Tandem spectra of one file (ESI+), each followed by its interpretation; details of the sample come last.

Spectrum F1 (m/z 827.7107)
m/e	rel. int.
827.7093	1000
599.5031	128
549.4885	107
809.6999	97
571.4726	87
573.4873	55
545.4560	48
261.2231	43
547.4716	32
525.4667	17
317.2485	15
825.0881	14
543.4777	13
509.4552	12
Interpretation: Tentative composition C53H95O6+. It comes off at 593 s.
Annotated peaks: 261.2231: C18H29O+; 317.2485: C21H33O2+; 509.4552: C32H61O4+; 525.4667: C36H61O2+; 543.4777: C36H63O3+; 545.4560: C35H61O4+; 547.4716: C35H63O4+; 549.4885: C35H65O4+; 571.4726: C37H63O4+; 573.4873: C37H65O4+; 599.5031: C39H67O4+; 809.6999: C53H93O5+ loss of H2O; 827.7093: C53H95O6+ (precursor)

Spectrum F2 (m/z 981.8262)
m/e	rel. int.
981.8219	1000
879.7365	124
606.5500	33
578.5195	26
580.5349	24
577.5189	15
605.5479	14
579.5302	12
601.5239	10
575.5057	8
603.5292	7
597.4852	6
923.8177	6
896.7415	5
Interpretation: Tentative composition C61H114KO6+. It comes off at 675 s.
Annotated peaks: 575.5057: C37H67O4+; 577.5189: C37H69O4+; 578.5195: C39H71K+•; 579.5302: C39H72K+; 597.4852: C34H70KO5+; 601.5239: C39H69O4+; 603.5292: C41H72K+; 605.5479: C39H73O4+; 606.5500: C41H75K+•; 879.7365: C59H100KO2+; 923.8177: C59H112KO4+ loss of C2H2O2; 981.8219: C61H114KO6+ (precursor)

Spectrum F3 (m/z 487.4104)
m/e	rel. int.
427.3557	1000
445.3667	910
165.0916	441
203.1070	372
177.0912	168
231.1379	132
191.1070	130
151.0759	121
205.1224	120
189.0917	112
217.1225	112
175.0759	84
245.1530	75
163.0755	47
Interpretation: Tentative composition C32H55O3+. It comes off at 657 s.
Annotated peaks: 151.0759: C9H11O2+; 163.0755: C10H11O2+; 165.0916: C10H13O2+; 175.0759: C11H11O2+; 177.0912: C11H13O2+; 189.0917: C12H13O2+; 191.1070: C12H15O2+; 203.1070: C13H15O2+; 205.1224: C13H17O2+; 217.1225: C14H17O2+; 231.1379: C15H19O2+; 245.1530: C16H21O2+; 427.3557: C29H47O2+ loss of C3H8O; 445.3667: C29H49O3+ loss of C3H6
Ranked candidates for C32H54O3 [M+H]+: C=CCOCc1c(O)c(C)c(C)c2c1CCC(C)(CCCC(C)CCCC(C)CCCC(C)C)O2, p=0.21; Cc1c(C)c2c(c(C)c1OCC1CO1)CCC(C)(CCCC(C)CCCC(C)CCCC(C)C)O2, p=0.19; Cc1c(C)c2c(c(C)c1O)CC(CC1CO1)C(C)(CCCC(C)CCCC(C)CCCC(C)C)O2, p=0.08; Cc1c(C)c2c(c(C)c1O)CC(OC1CC1)C(C)(CCCC(C)CCCC(C)CCCC(C)C)O2, p=0.06; other, p=0.46

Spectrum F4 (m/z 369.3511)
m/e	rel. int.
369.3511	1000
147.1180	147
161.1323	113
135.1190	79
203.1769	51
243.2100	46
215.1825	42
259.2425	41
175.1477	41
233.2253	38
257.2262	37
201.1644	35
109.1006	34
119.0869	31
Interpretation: [M+H-H2O]+ of C27H46O; a weak lead is Cholesterol, CC(C)CCCC(C)C1CCC2C3CC=C4CC(O)CCC4(C)C3CCC12C or something close to it. Class: Steroids and steroid derivatives. It comes off at 639 s.
Annotated peaks: 109.1006: C8H13+; 147.1180: C11H15+; 161.1323: C12H17+; 175.1477: C13H19+; 201.1644: C15H21+; 233.2253: C17H29+; 243.2100: C18H27+; 257.2262: C19H29+; 259.2425: C19H31+; 369.3511: C27H45+ (precursor)
Ranked candidates for C27H46O [M+H-H2O]+: Cholesterol, CC(C)CCCC(C)C1CCC2C3CC=C4CC(O)CCC4(C)C3CCC12C, p=0.30; other, p=0.70

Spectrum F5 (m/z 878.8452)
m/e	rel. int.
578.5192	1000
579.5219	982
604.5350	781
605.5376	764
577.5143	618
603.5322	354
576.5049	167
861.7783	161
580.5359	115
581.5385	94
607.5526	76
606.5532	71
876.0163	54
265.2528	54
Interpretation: Tentative composition C56H112NO5+. Much of the strong signal is not assigned to this ion. It comes off at 630 s.

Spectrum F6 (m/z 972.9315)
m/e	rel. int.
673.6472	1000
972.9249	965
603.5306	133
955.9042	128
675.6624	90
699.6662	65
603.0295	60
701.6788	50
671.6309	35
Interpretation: No confident formula. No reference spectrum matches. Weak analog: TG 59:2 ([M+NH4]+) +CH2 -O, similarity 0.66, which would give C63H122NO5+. It comes off at 699 s.

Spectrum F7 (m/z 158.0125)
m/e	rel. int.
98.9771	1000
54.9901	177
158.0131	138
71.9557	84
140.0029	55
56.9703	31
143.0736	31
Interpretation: Reads as inorganic or metal-containing ion. It comes off at 703 s.

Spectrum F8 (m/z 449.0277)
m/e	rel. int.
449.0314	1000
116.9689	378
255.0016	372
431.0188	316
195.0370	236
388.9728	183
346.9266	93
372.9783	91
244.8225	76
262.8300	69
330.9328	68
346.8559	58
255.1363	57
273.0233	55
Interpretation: Reads as inorganic or metal-containing ion. It comes off at 771 s.

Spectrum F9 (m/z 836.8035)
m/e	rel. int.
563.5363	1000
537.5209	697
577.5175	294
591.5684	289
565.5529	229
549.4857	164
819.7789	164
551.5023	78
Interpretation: Tentative composition C53H106NO5+. This ion alone may not settle the call. It comes off at 653 s.

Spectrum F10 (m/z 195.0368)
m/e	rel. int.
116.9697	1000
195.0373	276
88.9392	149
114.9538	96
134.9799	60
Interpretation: Reads as inorganic or metal-containing ion. It comes off at 649 s.

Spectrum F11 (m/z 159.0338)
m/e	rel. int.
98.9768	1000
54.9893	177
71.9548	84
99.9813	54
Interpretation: Reads as inorganic or metal-containing ion. It comes off at 794 s.

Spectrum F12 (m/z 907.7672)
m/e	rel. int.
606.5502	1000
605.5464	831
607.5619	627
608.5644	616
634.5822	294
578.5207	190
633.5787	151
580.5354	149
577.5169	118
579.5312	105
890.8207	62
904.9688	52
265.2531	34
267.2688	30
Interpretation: The ion is C57H104NaO6+. This ion alone may not settle the call. It comes off at 653 s.

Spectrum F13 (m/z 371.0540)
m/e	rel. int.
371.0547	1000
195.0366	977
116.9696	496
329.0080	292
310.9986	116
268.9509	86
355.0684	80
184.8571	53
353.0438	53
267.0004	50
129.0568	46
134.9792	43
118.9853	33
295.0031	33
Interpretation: Reads as metal adduct ion. It comes off at 682 s.

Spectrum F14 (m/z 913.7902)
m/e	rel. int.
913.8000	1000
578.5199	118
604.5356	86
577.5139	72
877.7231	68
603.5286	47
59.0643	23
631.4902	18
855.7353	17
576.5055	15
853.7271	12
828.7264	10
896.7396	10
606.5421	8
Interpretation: Tentative composition C57H110KO5+. This ion alone may not settle the call. It comes off at 683 s.

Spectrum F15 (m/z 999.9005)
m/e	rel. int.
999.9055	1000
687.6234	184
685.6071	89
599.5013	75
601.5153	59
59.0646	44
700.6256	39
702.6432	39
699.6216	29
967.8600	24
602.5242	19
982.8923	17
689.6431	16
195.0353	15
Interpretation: Tentative composition C63H119N2O6+. This ion alone may not settle the call. It comes off at 664 s.
Annotated peaks: 601.5153: C34H69N2O6+; 685.6071: C40H81N2O6+; 687.6234: C40H83N2O6+; 699.6216: C41H83N2O6+; 700.6256: C45H82NO4+; 702.6432: C45H84NO4+; 967.8600: C62H113NO6+•; 999.9055: C63H119N2O6+ (precursor)

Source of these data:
Sample origin: Homo sapiens
Method: QTOF positive mode
Material: white subcutaneous adipose tissue
Title: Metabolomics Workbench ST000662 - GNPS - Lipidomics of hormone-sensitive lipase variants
Keywords: Metabolomics Workbench, ST000662, MS analysis
MassIVE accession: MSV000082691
